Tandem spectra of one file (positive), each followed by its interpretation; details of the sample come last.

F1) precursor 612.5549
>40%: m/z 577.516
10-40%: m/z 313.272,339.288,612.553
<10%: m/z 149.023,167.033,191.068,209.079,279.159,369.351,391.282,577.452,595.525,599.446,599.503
Likely formula C37H70O5 ([M+NH4]+, ion C37H74NO5+). Likely class: Glycerolipids. Confidence 0.92. tR 484 s.
Peak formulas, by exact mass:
m/z 313.272 C19H37O3+
m/z 339.288 C21H39O3+
m/z 577.516 C37H69O4+ (H2O + NH3 lost)
m/z 612.553 precursor

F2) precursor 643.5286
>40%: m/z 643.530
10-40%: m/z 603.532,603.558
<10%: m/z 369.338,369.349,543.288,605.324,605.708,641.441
Best ion formula, uncertain: C39H72NaO5+. tR 491 s.

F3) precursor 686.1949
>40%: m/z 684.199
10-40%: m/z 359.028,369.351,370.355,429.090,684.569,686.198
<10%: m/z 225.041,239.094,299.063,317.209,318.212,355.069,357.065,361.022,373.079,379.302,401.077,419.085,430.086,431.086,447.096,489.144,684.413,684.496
Likely siloxane background ion. Confidence 0.95. tR 490 s.

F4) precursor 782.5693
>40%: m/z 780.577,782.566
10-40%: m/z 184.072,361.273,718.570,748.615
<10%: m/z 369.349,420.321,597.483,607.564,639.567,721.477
The ion is C44H81NO8P+. tR 476 s.

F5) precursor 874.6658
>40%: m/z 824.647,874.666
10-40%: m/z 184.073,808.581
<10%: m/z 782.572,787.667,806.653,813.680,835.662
Best ion formula, uncertain: C52H93NO7P+. Confidence 0.64. tR 477 s.
Peak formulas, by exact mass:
m/z 184.073 C5H15NO4P+
m/z 824.647 C48H91NO7P+ (C4H2 lost)
m/z 835.662 C50H92O7P+ (C2HN lost)
m/z 874.666 precursor

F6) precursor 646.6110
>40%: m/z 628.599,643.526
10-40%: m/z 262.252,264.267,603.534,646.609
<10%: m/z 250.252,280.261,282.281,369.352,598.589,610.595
The ion is C42H80NO3+. Confidence 0.94. tR 491 s.
Peak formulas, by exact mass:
m/z 262.252 C18H32N+
m/z 264.267 C18H34N+
m/z 598.589 C41H76NO+ (CH4O2 lost)
m/z 610.595 C42H76NO+ (2 H2O lost)
m/z 628.599 C42H78NO2+ (H2O lost)
m/z 646.609 precursor

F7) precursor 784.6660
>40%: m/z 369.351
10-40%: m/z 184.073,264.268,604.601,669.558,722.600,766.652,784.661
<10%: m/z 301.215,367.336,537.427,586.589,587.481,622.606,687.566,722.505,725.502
Precursor loses H2O to 766.652, C6H12O6 to 604.601. No confident formula. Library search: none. tR 478 s.

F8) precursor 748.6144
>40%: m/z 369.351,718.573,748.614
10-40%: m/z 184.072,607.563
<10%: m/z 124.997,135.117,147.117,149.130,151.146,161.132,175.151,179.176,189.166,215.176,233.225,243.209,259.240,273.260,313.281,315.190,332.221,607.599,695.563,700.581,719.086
Small ions: 147.117 C11H15+, 135.117 C10H15+. No confident formula. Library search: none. tR 475 s.

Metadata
Organism: Homo sapiens
Material: plasma
Title: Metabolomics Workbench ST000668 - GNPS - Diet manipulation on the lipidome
